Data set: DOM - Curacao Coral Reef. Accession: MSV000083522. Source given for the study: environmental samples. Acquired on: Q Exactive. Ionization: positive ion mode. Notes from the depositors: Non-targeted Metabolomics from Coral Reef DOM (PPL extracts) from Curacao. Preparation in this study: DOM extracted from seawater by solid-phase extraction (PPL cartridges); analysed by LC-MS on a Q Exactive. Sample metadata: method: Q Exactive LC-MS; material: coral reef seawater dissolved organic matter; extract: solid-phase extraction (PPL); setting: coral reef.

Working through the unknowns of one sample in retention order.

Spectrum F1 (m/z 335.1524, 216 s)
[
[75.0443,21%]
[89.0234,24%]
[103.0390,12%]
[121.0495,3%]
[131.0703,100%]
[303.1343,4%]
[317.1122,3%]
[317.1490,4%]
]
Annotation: Tentative formulas, best first: C15H27O6S+ (score 0.61, explains 76%). If right, neutral C15H26O6S, [M+H]+. Under C15H27O6S+: peaks explained: 131.0703 C6H11O3+, 103.0390 C4H7O3+, 89.0234 C3H5O3+, 75.0443 C3H7O2+. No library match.

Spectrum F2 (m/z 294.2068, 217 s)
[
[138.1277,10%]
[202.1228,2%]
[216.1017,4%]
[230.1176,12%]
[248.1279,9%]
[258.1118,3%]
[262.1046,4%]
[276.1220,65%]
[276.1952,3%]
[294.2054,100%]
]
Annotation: Tentative composition C17H28NO3+. A better scan would help confirm this.

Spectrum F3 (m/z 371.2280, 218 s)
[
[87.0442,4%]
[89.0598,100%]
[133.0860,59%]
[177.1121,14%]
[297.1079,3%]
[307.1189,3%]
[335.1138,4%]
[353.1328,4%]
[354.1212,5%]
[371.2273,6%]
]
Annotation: [M+H]+ of C16H34O9; best candidate, uncertain: Octaethylene glycol, OCCOCCOCCOCCOCCOCCOCCOCCO. Confidence 0.64.
Ranked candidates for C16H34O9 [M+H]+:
- 0.64 Octaethylene glycol, OCCOCCOCCOCCOCCOCCOCCOCCO
- 0.36 none of these
Peaks:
- 371.2273 C16H35O9+ (precursor)
- 177.1121 C8H17O4+
- 133.0860 C6H13O3+
- 89.0598 C4H9O2+

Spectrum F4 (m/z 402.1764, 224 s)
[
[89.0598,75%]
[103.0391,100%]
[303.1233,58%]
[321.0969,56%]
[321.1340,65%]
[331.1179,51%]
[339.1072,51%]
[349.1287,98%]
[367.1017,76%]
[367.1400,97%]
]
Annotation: Mass differences fit H2O + NH3 to 367.1400. Tentative formulas, best first: C18H28NO9+ (score 0.90, explains 81%). If right, neutral C18H24O9, [M+NH4]+. Under C18H28NO9+: fragments: 367.1400 C18H23O8+, 349.1287 C18H21O7+, 339.1072 C16H19O8+, 331.1179 C18H19O6+, 321.1340 C17H21O6+, 321.0969 C16H17O7+, 303.1233 C17H19O5+, 103.0391 C4H7O3+, 89.0598 C4H9O2+. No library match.

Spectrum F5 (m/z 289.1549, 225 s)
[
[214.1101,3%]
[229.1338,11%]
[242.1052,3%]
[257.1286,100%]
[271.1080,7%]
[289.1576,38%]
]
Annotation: [M+H]+ of C16H20N2O3; best candidate, uncertain: COC(=O)c1ccc(C)cc1C1=NC(C)(C(C)C)C(=O)N1. Confidence 0.62.
Ranked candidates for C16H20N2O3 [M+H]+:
- 0.62 COC(=O)c1ccc(C)cc1C1=NC(C)(C(C)C)C(=O)N1
- 0.16 Imazamethabenz methyl (meta), COC(=O)c1cc(C)ccc1C1=NC(C)(C(C)C)C(=O)N1
- 0.06 Rollipyrrole, C=CC1=C(C)C(=O)NC1(C=C1NC(=O)C(CC)=C1C)OC
- 0.04 CCC1=C(C)C(=O)NC1=Cc1[nH]c(C)c(C(=O)OC)c1C
- 0.12 none of these
Peaks:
- 289.1576 C16H21N2O3+ (precursor)
- 257.1286 C15H17N2O2+ (loss of CH4O)
- 229.1338 C14H17N2O+ (loss of C2H4O2)

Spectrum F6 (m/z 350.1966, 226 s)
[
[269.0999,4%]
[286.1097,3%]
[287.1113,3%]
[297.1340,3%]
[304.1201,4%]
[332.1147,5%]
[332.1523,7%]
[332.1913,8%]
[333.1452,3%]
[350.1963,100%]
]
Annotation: No formula scored well. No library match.

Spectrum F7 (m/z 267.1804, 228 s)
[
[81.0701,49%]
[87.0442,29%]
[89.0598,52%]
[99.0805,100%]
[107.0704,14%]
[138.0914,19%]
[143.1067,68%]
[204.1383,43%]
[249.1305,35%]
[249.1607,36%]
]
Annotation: Small ions: 138.0914 C8H12NO+, 107.0704 C4H11O3+, 89.0598 C4H9O2+. Often a marker: 89.0598 (polyethylene glycol unit); isomers are possible. Tentative formulas, best first: C12H27O6+ (score 0.26, explains 60%). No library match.

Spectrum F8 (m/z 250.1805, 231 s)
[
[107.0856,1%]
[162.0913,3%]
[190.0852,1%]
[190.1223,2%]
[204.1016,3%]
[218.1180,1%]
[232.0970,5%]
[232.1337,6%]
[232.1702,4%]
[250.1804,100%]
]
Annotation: Composition C15H24NO2+; not identified further. Confidence 0.91.
Peaks:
- 250.1804 C15H24NO2+ (precursor)
- 232.1702 C15H22NO+ (loss of H2O)
- 190.1223 C12H16NO+ (loss of C3H8O)
- 162.0913 C10H12NO+ (loss of C5H12O)
- 107.0856 C8H11+

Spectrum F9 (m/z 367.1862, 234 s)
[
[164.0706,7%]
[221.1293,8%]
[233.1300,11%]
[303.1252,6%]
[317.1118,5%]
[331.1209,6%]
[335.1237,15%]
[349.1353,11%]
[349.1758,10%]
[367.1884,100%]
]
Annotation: Mass differences fit H2O to 349.1758. No formula scored well. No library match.

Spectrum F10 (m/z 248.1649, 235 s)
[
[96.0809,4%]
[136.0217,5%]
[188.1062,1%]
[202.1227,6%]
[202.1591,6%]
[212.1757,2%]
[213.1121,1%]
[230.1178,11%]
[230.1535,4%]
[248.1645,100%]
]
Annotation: C15H22NO2+; most likely C15H21NO2 as [M+H]+. No structure assigned. Confidence 0.83.
Peaks:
- 248.1645 C15H22NO2+ (precursor)
- 230.1535 C15H20NO+ (loss of H2O)
- 202.1591 C14H20N+ (loss of CH2O2)
- 202.1227 C13H16NO+ (loss of C2H6O)
- 188.1062 C12H14NO+ (loss of C3H8O)
- 96.0809 C6H10N+

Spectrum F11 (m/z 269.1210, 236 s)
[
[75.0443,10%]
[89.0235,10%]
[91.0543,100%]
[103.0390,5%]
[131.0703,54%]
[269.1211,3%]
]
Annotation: Tentative formulas, best first: C14H21O3S+ (score 0.64, explains 89%). Under C14H21O3S+: assigned ions: 131.0703 C6H11O3+, 103.0390 C4H7O3+, 91.0543 C7H7+, 89.0235 C3H5O3+, 75.0443 C3H7O2+. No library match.

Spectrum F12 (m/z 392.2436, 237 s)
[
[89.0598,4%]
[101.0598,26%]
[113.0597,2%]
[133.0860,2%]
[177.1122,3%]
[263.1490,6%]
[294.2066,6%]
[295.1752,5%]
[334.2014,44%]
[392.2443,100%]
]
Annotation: Tentative composition C22H34NO5+. Confidence 0.85.
Peaks:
- 392.2443 C22H34NO5+ (precursor)
- 334.2014 C19H28NO4+ (loss of C3H6O)
- 294.2066 C17H28NO3+ (loss of C5H6O2)
- 113.0597 C6H9O2+
- 101.0598 C5H9O2+

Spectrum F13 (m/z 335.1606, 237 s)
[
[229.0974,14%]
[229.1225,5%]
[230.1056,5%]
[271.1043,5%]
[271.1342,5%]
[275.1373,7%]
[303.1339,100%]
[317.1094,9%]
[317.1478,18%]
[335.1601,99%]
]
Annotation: Tentative composition C17H23N2O5+. Confidence 0.52.
Peaks:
- 335.1601 C17H23N2O5+ (precursor)
- 303.1339 C16H19N2O4+ (loss of CH4O)
- 229.1225 C15H17O2+
- 229.0974 C13H13N2O2+

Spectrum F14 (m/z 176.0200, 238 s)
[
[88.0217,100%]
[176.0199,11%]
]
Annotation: Composition C6H10NOS2+; not identified further. A better scan would help confirm this. Confidence 0.93.
Ranked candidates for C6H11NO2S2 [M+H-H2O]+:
- 0.24 3-(dimethylcarbamothioylsulfanyl)propanoic acid, CN(C)C(=S)SCCC(=O)O
- 0.76 none of these
Peaks:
- 176.0199 C6H10NOS2+ (precursor)
- 88.0217 C3H6NS+ (loss of C3H4OS)

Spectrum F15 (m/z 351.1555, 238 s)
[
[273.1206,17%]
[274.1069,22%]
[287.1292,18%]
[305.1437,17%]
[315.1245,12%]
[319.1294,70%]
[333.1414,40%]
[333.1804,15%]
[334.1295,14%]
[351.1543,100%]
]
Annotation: Tentative composition C17H23N2O6+. A better scan would help confirm this. Confidence 0.74.
Peaks:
- 351.1543 C17H23N2O6+ (precursor)
- 334.1295 C17H20NO6+ (loss of NH3)
- 319.1294 C16H19N2O5+ (loss of CH4O)
- 274.1069 C15H16NO4+ (loss of C2H7NO2)
- 273.1206 C12H19NO6+•

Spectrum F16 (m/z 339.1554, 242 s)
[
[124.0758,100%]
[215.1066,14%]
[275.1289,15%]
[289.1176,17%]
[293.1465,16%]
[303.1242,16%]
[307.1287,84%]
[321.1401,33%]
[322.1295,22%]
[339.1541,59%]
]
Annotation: Tentative composition C16H23N2O6+. Confidence 0.65.
Peaks:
- 339.1541 C16H23N2O6+ (precursor)
- 322.1295 C16H20NO6+ (loss of NH3)
- 307.1287 C15H19N2O5+ (loss of CH4O)
- 289.1176 C15H17N2O4+ (loss of CH6O2)
- 215.1066 C14H15O2+
- 124.0758 C7H10NO+

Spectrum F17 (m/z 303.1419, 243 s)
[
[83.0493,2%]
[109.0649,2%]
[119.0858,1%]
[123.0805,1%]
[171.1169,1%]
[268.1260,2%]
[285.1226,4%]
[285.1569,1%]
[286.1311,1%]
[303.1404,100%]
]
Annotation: C12H24NaO7+; most likely C12H24O7 as [M+Na]+. No structure assigned. Another ion of the same compound would help confirm this. Confidence 0.92.
Peaks:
- 303.1404 C12H24NaO7+ (precursor)
- 123.0805 C8H11O+
- 119.0858 C9H11+
- 109.0649 C7H9O+
- 83.0493 C5H7O+

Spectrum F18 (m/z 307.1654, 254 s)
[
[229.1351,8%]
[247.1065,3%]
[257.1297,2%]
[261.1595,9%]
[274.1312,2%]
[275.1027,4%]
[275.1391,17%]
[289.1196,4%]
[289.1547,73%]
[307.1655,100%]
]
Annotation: C16H23N2O4+; most likely C16H22N2O4 as [M+H]+. No structure assigned. Confidence 0.75.
Peaks:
- 307.1655 C16H23N2O4+ (precursor)
- 289.1547 C16H21N2O3+ (loss of H2O)
- 275.1391 C15H19N2O3+ (loss of CH4O)
- 261.1595 C15H21N2O2+ (loss of CH2O2)

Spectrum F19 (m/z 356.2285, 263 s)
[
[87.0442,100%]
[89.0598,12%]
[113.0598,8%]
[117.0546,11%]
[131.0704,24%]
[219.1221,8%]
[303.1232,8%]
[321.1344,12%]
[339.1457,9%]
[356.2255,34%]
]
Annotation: C15H34NO8+; most likely C15H30O8 as [M+NH4]+. No structure assigned. Confidence 0.90.
Peaks:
- 356.2255 C15H34NO8+ (precursor)
- 131.0704 C6H11O3+
- 117.0546 C5H9O3+
- 113.0598 C6H9O2+
- 89.0598 C4H9O2+
- 87.0442 C4H7O2+

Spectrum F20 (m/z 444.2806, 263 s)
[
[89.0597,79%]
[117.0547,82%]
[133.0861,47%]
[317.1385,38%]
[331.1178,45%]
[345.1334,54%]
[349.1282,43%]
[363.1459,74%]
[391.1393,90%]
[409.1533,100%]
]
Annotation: Small ions: 133.0861 C6H13O3+, 117.0547 C5H9O3+, 89.0597 C4H9O2+. Often a marker: 133.0861 (polyethylene glycol unit), 89.0597 (polyethylene glycol unit); isomers are possible. No formula scored well. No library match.

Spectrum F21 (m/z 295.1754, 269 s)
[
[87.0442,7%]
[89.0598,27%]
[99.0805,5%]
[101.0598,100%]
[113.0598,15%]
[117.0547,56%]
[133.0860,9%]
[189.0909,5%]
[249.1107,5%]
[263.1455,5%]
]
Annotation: C13H27O7+; most likely C13H26O7 as [M+H]+. No structure assigned. Confidence 0.90.
Peaks:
- 133.0860 C6H13O3+
- 117.0547 C5H9O3+
- 113.0598 C6H9O2+
- 101.0598 C5H9O2+
- 99.0805 C6H11O+
- 89.0598 C4H9O2+
- 87.0442 C4H7O2+

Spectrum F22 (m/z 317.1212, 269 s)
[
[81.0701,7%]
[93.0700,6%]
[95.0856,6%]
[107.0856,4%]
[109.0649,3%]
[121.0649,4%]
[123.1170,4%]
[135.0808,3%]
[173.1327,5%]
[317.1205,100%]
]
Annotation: C12H22NaO8+; most likely C12H22O8 as [M+Na]+. No structure assigned. Another ion of the same compound would help confirm this. Confidence 0.89.
Peaks:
- 317.1205 C12H22NaO8+ (precursor)
- 135.0808 C9H11O+
- 123.1170 C9H15+
- 121.0649 C8H9O+
- 109.0649 C7H9O+
- 107.0856 C8H11+
- 95.0856 C7H11+
- 93.0700 C7H9+
- 81.0701 C6H9+

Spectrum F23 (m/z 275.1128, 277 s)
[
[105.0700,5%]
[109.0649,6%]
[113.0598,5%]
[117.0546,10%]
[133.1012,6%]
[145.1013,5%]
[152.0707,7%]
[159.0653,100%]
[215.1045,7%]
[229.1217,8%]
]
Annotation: Tentative composition C12H19O7+. Confidence 0.57.
Peaks:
- 159.0653 C7H11O4+
- 145.1013 C11H13+
- 133.1012 C10H13+
- 117.0546 C5H9O3+
- 113.0598 C6H9O2+
- 109.0649 C7H9O+
- 105.0700 C8H9+

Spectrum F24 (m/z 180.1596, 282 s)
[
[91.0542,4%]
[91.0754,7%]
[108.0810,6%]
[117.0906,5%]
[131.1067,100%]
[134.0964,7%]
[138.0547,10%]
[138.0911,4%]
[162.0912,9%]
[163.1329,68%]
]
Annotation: C8H22NO3+; most likely C8H18O3 as [M+NH4]+. No structure assigned. Confidence 0.89.
Peaks:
- 163.1329 C8H19O3+ (loss of NH3)
- 131.1067 C7H15O2+ (loss of CH7NO)
- 117.0906 C6H13O2+ (loss of C2H9NO)
- 91.0754 C4H11O2+ (loss of C4H11NO)

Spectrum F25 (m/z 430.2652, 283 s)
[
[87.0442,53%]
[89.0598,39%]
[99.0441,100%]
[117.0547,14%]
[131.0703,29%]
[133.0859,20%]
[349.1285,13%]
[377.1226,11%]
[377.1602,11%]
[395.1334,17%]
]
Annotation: C18H40NO10+; most likely C18H36O10 as [M+NH4]+. No structure assigned. A better scan would help confirm this. Confidence 0.91.
Peaks:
- 133.0859 C6H13O3+
- 131.0703 C6H11O3+
- 117.0547 C5H9O3+
- 99.0441 C5H7O2+
- 89.0598 C4H9O2+
- 87.0442 C4H7O2+

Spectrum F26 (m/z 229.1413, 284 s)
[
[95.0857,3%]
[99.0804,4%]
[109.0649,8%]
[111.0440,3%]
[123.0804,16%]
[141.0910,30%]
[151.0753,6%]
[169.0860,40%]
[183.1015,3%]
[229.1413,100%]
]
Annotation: C10H22NaO4+; most likely C10H22O4 as [M+Na]+. No structure assigned. Class: Organooxygen compounds. Another ion of the same compound would help confirm this. Confidence 0.92.
Peaks:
- 229.1413 C10H22NaO4+ (precursor)
- 141.0910 C8H13O2+ (loss of C2H9NaO2)
- 123.0804 C8H11O+
- 109.0649 C7H9O+
- 99.0804 C6H11O+
- 95.0857 C7H11+

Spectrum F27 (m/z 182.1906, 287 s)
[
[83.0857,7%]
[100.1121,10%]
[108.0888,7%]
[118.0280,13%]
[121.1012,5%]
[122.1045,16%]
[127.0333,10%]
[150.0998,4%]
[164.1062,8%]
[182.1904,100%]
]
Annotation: Tentative composition C12H24N+.

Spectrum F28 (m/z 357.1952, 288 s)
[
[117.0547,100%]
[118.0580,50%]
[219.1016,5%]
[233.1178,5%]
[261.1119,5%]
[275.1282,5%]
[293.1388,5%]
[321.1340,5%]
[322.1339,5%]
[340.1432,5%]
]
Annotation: Tentative composition C14H30NO9+. The selected precursor is its M+1 isotope peak. Confidence 0.58.

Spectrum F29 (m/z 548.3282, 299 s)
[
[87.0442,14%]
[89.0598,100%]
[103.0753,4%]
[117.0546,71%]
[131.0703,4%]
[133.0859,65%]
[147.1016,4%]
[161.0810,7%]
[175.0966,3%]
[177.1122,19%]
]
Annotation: [M+NH4]+ of C23H46O13, probably COC(=O)COCCOCCOCCOCCOCCOCCOCCOCCOCCOCCO. Class: Carboxylic acids and derivatives. Confidence 0.72.
Ranked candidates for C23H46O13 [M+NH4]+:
- 0.72 COC(=O)COCCOCCOCCOCCOCCOCCOCCOCCOCCOCCO
- 0.04 O=C(O)CCOCCOCCOCCOCCOCCOCCOCCOCCOCCOCCO
- 0.24 none of these
Peaks:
- 177.1122 C8H17O4+ (piece *CCOCCOCCOCCO)
- 161.0810 C7H13O4+
- 147.1016 C7H15O3+
- 133.0859 C6H13O3+ (piece *CCOCCOCCO)
- 131.0703 C6H11O3+
- 117.0546 C5H9O3+
- 89.0598 C4H9O2+ (piece *CCOCCO)
- 87.0442 C4H7O2+

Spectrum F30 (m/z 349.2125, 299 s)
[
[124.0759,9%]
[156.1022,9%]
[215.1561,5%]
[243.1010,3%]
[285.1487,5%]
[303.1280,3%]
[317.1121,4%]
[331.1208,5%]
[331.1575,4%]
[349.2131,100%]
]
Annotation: Tentative composition C19H29N2O4+. Confidence 0.50.
Peaks:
- 349.2131 C19H29N2O4+ (precursor)
- 285.1487 C18H21O3+ (loss of CH8N2O)
- 156.1022 C8H14NO2+
- 124.0759 C7H10NO+

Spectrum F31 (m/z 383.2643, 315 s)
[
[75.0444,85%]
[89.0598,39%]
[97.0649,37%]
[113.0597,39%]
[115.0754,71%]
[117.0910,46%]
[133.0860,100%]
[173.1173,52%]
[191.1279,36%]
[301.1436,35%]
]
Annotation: C18H39O8+; most likely C18H38O8 as [M+H]+. No structure assigned. Confidence 0.86.
Peaks:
- 191.1279 C9H19O4+
- 173.1173 C9H17O3+
- 133.0860 C6H13O3+
- 117.0910 C6H13O2+
- 115.0754 C6H11O2+
- 113.0597 C6H9O2+
- 97.0649 C6H9O+
- 89.0598 C4H9O2+
- 75.0444 C3H7O2+

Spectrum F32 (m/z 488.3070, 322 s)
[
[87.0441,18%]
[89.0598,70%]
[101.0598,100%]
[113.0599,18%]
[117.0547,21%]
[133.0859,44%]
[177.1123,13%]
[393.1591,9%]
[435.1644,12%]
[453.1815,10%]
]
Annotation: C21H46NO11+; most likely C21H42O11 as [M+NH4]+. No structure assigned. Confidence 0.89.
Peaks:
- 177.1123 C8H17O4+
- 133.0859 C6H13O3+
- 117.0547 C5H9O3+
- 113.0599 C6H9O2+
- 101.0598 C5H9O2+
- 89.0598 C4H9O2+
- 87.0441 C4H7O2+

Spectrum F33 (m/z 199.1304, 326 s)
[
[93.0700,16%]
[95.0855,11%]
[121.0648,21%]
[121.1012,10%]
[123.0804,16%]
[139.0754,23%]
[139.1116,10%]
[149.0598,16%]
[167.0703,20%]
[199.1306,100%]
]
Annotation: Tentative composition C9H20NaO3+. Another ion of the same compound would help confirm this.

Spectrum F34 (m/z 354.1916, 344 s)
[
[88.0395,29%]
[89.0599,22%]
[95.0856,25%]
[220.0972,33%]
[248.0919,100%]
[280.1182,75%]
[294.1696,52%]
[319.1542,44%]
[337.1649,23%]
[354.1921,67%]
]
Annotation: Composition C18H28NO6+; not identified further. Confidence 0.97.
Peaks:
- 354.1921 C18H28NO6+ (precursor)
- 337.1649 C18H25O6+ (loss of NH3)
- 319.1542 C18H23O5+ (loss of H2O + NH3)
- 294.1696 C16H24NO4+ (loss of C2H4O2)
- 280.1182 C14H18NO5+ (loss of C4H10O)
- 220.0972 C12H14NO3+
- 95.0856 C7H11+
- 89.0599 C4H9O2+
